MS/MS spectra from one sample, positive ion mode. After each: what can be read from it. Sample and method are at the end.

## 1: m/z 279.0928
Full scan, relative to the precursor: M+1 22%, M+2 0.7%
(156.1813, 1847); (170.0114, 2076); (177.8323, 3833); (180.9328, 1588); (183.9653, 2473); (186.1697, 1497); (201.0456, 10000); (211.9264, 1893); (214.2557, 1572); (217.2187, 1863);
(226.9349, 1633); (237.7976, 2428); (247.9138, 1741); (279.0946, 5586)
Tentatively Triphenylphosphine oxide, O=P(c1ccccc1)(c1ccccc1)c1ccccc1 (C18H15OP, [M+H]+). Much of the strong signal is not assigned to this ion. tR 9.7 min. Collision energy 15.

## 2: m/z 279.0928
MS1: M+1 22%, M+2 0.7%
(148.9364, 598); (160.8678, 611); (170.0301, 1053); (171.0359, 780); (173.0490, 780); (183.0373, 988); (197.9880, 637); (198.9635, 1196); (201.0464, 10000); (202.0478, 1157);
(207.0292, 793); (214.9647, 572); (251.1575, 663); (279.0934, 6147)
Likely Triphenylphosphine oxide, O=P(c1ccccc1)(c1ccccc1)c1ccccc1 (C18H15OP, [M+H]+). Likely class: Benzene and substituted derivatives. tR 9.7 min. Collision energy 15.
Chance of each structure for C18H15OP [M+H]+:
  Triphenylphosphine oxide, O=P(c1ccccc1)(c1ccccc1)c1ccccc1 0.78
  other 0.22
Peak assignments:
  201.0464 C12H10OP+ from *P(=O)(c1ccccc1)c1ccccc1
  279.0934 precursor

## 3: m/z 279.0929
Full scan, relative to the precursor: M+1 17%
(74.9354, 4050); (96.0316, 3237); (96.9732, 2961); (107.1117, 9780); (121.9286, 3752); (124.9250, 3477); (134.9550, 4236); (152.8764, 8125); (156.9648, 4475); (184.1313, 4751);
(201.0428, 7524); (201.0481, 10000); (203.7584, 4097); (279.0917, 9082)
Ion formula C18H16OP+; adduct and structure open. This scan alone may not settle the call. Much of the strong signal is not assigned to this ion. tR 9.7 min. Collision energy 15.

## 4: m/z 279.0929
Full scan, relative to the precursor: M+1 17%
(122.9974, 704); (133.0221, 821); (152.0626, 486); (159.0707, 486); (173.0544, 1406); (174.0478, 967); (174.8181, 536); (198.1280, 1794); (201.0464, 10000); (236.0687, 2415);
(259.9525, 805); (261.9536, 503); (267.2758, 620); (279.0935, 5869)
Tentatively Triphenylphosphine oxide, O=P(c1ccccc1)(c1ccccc1)c1ccccc1 (C18H15OP, [M+H]+). Likely class: Benzene and substituted derivatives. tR 9.7 min. Collision energy 15.
Chance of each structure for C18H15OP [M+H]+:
  Triphenylphosphine oxide, O=P(c1ccccc1)(c1ccccc1)c1ccccc1 0.61
  other 0.39
Peak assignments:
  122.9974 C6H4OP+ loss of C12H12
  201.0464 C12H10OP+ loss of C6H6
  279.0935 precursor

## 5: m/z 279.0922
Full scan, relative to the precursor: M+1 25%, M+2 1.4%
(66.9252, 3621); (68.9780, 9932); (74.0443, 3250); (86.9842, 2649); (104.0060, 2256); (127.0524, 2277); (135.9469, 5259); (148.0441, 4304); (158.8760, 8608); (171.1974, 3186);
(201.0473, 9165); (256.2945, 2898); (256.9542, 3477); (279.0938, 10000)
Ion formula C18H16OP+; adduct and structure open. This scan alone may not settle the call. Much of the strong signal is not assigned to this ion. tR 9.7 min. Collision energy 15.

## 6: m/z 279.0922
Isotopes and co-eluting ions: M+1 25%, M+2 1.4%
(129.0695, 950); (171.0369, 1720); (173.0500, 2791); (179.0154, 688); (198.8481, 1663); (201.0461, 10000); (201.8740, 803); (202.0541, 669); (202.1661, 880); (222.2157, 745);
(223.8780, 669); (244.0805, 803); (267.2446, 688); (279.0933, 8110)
Tentatively Triphenylphosphine oxide, O=P(c1ccccc1)(c1ccccc1)c1ccccc1 (C18H15OP, [M+H]+). Likely class: Benzene and substituted derivatives. tR 9.7 min. Collision energy 15.
Chance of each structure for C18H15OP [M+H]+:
  Triphenylphosphine oxide, O=P(c1ccccc1)(c1ccccc1)c1ccccc1 0.61
  other 0.39
Peak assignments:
  201.0461 C12H10OP+ loss of C6H6
  279.0933 precursor

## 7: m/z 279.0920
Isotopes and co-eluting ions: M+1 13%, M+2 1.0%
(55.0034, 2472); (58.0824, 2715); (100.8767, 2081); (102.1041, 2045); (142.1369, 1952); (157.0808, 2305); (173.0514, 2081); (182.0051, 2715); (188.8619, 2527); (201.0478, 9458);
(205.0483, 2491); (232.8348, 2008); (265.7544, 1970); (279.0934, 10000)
Ion formula C18H16OP+; adduct and structure open. This scan alone may not settle the call. Much of the strong signal is not assigned to this ion. tR 9.7 min. Collision energy 15.

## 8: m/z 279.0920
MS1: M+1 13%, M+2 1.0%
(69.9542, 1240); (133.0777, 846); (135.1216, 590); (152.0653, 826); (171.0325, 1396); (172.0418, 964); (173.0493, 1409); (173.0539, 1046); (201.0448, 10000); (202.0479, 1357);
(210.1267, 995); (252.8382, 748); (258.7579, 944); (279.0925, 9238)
Tentatively Triphenylphosphine oxide, O=P(c1ccccc1)(c1ccccc1)c1ccccc1 (C18H15OP, [M+H]+). Likely class: Benzene and substituted derivatives. tR 9.7 min. Collision energy 15.
Chance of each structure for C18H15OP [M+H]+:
  Triphenylphosphine oxide, O=P(c1ccccc1)(c1ccccc1)c1ccccc1 0.61
  other 0.39
Peak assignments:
  201.0448 C12H10OP+ loss of C6H6
  279.0925 precursor

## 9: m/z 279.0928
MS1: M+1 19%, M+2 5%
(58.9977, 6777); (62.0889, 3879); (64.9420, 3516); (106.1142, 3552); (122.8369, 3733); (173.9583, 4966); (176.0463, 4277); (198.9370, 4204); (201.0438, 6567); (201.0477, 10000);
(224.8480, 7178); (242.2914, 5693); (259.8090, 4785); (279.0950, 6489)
Ion formula C18H16OP+; adduct and structure open. This scan alone may not settle the call. Much of the strong signal is not assigned to this ion. tR 9.7 min. Collision energy 15.

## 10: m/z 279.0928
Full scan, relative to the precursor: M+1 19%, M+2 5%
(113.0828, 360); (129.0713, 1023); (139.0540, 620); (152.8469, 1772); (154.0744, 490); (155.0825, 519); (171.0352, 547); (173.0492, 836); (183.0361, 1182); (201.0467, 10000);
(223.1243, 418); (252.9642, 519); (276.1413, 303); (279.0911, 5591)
Likely Triphenylphosphine oxide, O=P(c1ccccc1)(c1ccccc1)c1ccccc1 (C18H15OP, [M+H]+). Likely class: Benzene and substituted derivatives. tR 9.7 min. Collision energy 15.
Chance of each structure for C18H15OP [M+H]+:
  Triphenylphosphine oxide, O=P(c1ccccc1)(c1ccccc1)c1ccccc1 0.85
  other 0.15
Peak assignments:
  201.0467 C12H10OP+ from *P(=O)(c1ccccc1)c1ccccc1
  279.0911 precursor

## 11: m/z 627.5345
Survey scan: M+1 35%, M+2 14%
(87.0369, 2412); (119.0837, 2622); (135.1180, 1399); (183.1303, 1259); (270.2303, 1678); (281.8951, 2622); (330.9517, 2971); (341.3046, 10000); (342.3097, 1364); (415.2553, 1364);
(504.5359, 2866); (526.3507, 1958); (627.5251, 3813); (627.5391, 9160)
Tentative formulas, best first: C41H71O4+ (35% of fragment height). tR 9.7 min. Collision energy 15.

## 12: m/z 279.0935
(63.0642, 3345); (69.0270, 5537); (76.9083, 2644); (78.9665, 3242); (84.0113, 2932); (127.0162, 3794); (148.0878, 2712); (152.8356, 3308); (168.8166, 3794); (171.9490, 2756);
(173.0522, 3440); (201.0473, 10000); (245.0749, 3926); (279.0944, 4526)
Tentatively Triphenylphosphine oxide, O=P(c1ccccc1)(c1ccccc1)c1ccccc1 (C18H15OP, [M+H]+). Much of the strong signal is not assigned to this ion. tR 9.8 min. Collision energy 15.

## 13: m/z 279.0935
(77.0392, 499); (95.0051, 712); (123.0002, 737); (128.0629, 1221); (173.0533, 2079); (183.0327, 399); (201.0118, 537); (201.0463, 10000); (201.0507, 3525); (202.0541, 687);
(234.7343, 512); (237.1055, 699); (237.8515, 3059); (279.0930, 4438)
Tentatively Triphenylphosphine oxide, O=P(c1ccccc1)(c1ccccc1)c1ccccc1 (C18H15OP, [M+H]+). Likely class: Benzene and substituted derivatives. tR 9.8 min. Collision energy 15.
Chance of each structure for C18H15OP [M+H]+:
  Triphenylphosphine oxide, O=P(c1ccccc1)(c1ccccc1)c1ccccc1 0.61
  other 0.39
Peak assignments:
  123.0002 C6H4OP+ loss of C12H12
  201.0463 C12H10OP+ loss of C6H6
  279.0930 precursor

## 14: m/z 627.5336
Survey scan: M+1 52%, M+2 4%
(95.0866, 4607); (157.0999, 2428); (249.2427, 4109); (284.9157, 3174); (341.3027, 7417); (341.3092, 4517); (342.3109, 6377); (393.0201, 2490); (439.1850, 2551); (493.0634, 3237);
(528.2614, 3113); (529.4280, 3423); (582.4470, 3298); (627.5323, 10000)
Tentative composition C41H71O4+. This spectrum alone may not be enough to confirm it. tR 9.8 min. Collision energy 15.

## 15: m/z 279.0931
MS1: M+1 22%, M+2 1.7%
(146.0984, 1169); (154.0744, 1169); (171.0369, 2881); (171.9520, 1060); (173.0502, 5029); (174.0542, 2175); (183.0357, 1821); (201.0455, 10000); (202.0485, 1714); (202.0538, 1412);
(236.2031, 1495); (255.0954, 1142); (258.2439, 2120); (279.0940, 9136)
Tentatively Triphenylphosphine oxide, O=P(c1ccccc1)(c1ccccc1)c1ccccc1 (C18H15OP, [M+H]+). Likely class: Benzene and substituted derivatives. tR 9.8 min. Collision energy 15.
Chance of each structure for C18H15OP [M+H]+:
  Triphenylphosphine oxide, O=P(c1ccccc1)(c1ccccc1)c1ccccc1 0.61
  other 0.39
Peak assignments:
  201.0455 C12H10OP+ loss of C6H6
  279.0940 precursor

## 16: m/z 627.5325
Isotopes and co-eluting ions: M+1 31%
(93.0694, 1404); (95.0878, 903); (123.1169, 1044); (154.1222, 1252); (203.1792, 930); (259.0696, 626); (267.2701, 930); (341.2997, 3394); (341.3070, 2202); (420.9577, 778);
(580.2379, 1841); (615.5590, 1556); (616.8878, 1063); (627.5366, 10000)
Tentative composition C41H71O4+. tR 9.8 min. Collision energy 15.

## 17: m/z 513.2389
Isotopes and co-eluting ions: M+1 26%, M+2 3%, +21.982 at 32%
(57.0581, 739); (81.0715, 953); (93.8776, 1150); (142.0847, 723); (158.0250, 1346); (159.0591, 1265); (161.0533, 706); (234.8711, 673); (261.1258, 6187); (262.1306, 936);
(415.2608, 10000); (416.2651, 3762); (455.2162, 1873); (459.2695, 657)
Likely decanoyl-4'-phosphopantetheine, CCCCCCCCCC(=O)SCCNC(=O)CCNC(=O)C(O)C(C)(C)COP(=O)(O)O (C21H41N2O8PS, [M+H]+). tR 9.8 min. Collision energy 15.
Chance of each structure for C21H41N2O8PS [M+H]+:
  decanoyl-4'-phosphopantetheine, CCCCCCCCCC(=O)SCCNC(=O)CCNC(=O)C(O)C(C)(C)COP(=O)(O)O 0.71
  other 0.29
Peak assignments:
  142.0847 C7H12NO2+
  158.0250 C6H8NO2S+
  159.0591 C6H11N2OS+
  415.2608 C21H39N2O4S+ from *CC(C)(C)C(O)C(=O)NCCC(=O)NCCSC(=O)CCCCCCCCC
  455.2162 C20H40O7PS+ loss of CH2N2O

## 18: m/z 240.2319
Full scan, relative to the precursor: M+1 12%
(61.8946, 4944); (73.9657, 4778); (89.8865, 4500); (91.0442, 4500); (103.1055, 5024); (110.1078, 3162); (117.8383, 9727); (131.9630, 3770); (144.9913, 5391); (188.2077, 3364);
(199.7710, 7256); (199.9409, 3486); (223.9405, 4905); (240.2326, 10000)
Ion formula C15H30NO+; adduct and structure open. Possibly formed in the source. Much of the strong signal is not assigned to this ion. tR 9.8 min. Collision energy 15.

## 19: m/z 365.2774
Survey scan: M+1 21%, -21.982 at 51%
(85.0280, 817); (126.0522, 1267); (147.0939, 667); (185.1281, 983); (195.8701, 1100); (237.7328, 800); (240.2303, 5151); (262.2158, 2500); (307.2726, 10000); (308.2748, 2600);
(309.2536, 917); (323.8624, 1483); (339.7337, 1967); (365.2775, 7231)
Tentatively Lauramidopropyl betaine, CCCCCCCCCCCC(=O)NCCC[N+](C)(C)CC(=O)[O-] or a related isomer (C19H38N2O3, [M+Na]+). This scan alone may not settle the call. tR 9.8 min. Collision energy 15.
Chance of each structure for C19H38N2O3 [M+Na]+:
  Lauramidopropyl betaine, CCCCCCCCCCCC(=O)NCCC[N+](C)(C)CC(=O)[O-] 0.58
  other 0.42
Peak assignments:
  85.0280 C4H5O2+
  126.0522 C4H9NNaO2+
  240.2303 C15H30NO+ loss of C4H8NNaO2
  365.2775 precursor

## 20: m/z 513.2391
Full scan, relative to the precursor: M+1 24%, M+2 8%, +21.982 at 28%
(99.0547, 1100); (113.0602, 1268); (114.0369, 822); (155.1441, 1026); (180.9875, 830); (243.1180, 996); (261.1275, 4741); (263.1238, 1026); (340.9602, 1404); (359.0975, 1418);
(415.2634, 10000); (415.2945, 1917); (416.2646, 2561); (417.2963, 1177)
Likely decanoyl-4'-phosphopantetheine, CCCCCCCCCC(=O)SCCNC(=O)CCNC(=O)C(O)C(C)(C)COP(=O)(O)O (C21H41N2O8PS, [M+H]+). tR 9.8 min. Collision energy 15.
Chance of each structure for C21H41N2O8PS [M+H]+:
  decanoyl-4'-phosphopantetheine, CCCCCCCCCC(=O)SCCNC(=O)CCNC(=O)C(O)C(C)(C)COP(=O)(O)O 0.71
  other 0.29
Peak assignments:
  99.0547 C4H7N2O+
  113.0602 C6H9O2+
  114.0369 C5H8NS+
  155.1441 C10H19O+ from *C(=O)CCCCCCCCC
  415.2634 C21H39N2O4S+ from *CC(C)(C)C(O)C(=O)NCCC(=O)NCCSC(=O)CCCCCCCCC

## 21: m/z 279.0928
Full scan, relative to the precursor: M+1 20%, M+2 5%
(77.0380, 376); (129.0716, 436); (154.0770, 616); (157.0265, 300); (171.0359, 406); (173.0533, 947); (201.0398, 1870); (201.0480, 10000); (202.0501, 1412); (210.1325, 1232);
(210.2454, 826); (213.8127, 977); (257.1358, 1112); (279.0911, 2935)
Ion formula C18H16OP+; adduct and structure open. This scan alone may not settle the call. tR 9.8 min. Collision energy 15.

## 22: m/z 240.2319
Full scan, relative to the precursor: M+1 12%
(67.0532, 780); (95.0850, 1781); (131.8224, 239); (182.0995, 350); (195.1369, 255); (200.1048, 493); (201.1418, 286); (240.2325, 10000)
Tentative composition C15H30NO+. Possibly formed in the source. tR 9.8 min. Collision energy 15.
Peak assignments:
  67.0532 C5H7+ loss of C10H23NO
  95.0850 C7H11+ loss of C8H19NO
  240.2325 precursor

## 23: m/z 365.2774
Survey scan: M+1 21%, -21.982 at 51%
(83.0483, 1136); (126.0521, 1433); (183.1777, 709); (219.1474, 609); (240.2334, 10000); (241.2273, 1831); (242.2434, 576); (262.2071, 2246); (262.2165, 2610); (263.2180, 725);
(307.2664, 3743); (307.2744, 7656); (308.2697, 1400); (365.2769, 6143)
Likely Lauramidopropyl betaine, CCCCCCCCCCCC(=O)NCCC[N+](C)(C)CC(=O)[O-] or a close isomer (C19H38N2O3, [M+Na]+). Likely class: Carboxylic acids and derivatives. Another ion of the same compound would help confirm this. tR 9.8 min. Collision energy 15.
Peak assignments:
  126.0521 C4H9NNaO2+
  219.1474 C11H20N2NaO+ loss of C8H18O2
  240.2334 C15H30NO+ loss of C4H8NNaO2
  241.2273 C14H29N2O+ loss of C5H9NaO2
  262.2165 C17H28NO+ loss of C2H10NNaO2
  365.2769 precursor

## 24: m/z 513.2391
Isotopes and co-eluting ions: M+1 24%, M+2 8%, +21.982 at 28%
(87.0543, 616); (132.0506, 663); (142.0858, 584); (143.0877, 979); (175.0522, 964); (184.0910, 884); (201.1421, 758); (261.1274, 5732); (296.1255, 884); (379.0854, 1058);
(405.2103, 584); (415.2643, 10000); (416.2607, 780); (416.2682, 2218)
Likely decanoyl-4'-phosphopantetheine, CCCCCCCCCC(=O)SCCNC(=O)CCNC(=O)C(O)C(C)(C)COP(=O)(O)O (C21H41N2O8PS, [M+H]+). tR 9.8 min. Collision energy 15.
Chance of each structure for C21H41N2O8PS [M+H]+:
  decanoyl-4'-phosphopantetheine, CCCCCCCCCC(=O)SCCNC(=O)CCNC(=O)C(O)C(C)(C)COP(=O)(O)O 0.81
  other 0.19
Peak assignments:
  87.0543 C3H7N2O+
  142.0858 C7H12NO2+
  143.0877 C8H15S+
  201.1421 C10H21N2S+
  296.1255 C11H23NO6P+
  405.2103 C18H34N2O6P+ loss of C3H8O2S
  415.2643 C21H39N2O4S+ from *CC(C)(C)C(O)C(=O)NCCC(=O)NCCSC(=O)CCCCCCCCC

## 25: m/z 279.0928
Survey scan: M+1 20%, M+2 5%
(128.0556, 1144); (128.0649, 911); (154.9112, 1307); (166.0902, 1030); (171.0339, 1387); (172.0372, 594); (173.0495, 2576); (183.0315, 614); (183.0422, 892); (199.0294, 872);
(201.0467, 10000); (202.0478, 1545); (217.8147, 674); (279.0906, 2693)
Likely Triphenylphosphine oxide, O=P(c1ccccc1)(c1ccccc1)c1ccccc1 (C18H15OP, [M+H]+). Likely class: Benzene and substituted derivatives. tR 9.8 min. Collision energy 15.
Chance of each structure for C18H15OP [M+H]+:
  Triphenylphosphine oxide, O=P(c1ccccc1)(c1ccccc1)c1ccccc1 0.72
  other 0.28
Peak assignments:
  199.0294 C12H8OP+ loss of C6H8
  201.0467 C12H10OP+ from *P(=O)(c1ccccc1)c1ccccc1
  279.0906 precursor

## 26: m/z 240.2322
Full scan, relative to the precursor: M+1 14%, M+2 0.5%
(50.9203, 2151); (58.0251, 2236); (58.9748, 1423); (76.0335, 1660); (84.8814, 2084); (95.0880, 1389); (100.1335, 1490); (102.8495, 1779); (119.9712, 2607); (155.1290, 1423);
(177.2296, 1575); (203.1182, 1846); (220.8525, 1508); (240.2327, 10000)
Ion formula C15H30NO+; adduct and structure open. Possibly formed in the source. Much of the strong signal is not assigned to this ion. tR 9.8 min. Collision energy 15.

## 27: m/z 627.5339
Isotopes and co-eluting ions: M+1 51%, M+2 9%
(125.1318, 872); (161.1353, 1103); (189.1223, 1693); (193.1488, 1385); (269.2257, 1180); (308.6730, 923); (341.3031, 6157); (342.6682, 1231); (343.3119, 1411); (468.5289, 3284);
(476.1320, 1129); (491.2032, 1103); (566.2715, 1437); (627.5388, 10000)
Tentative composition C41H71O4+. tR 9.9 min. Collision energy 15.

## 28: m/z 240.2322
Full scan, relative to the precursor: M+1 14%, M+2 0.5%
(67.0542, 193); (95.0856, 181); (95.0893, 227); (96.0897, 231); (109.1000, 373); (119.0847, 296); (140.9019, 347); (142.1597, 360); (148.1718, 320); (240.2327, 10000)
Tentative composition C15H30NO+. Possibly formed in the source. tR 9.9 min. Collision energy 15.
Peak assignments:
  67.0542 C5H7+ loss of C10H23NO
  95.0856 C7H11+ loss of C8H19NO
  109.1000 C8H13+ loss of C7H17NO
  119.0847 C9H11+ loss of C6H19NO
  142.1597 C9H20N+ loss of C6H10O
  240.2327 precursor

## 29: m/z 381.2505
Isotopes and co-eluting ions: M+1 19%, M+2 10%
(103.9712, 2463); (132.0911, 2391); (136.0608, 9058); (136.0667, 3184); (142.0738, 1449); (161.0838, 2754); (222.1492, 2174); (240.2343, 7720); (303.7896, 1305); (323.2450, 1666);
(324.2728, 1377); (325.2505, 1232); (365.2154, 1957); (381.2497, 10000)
Ion formula C19H38KN2O3+; adduct and structure open. Another ion of the same compound would help confirm this. tR 9.9 min. Collision energy 15.

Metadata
Instrument: Waters SYNAPT G2-S
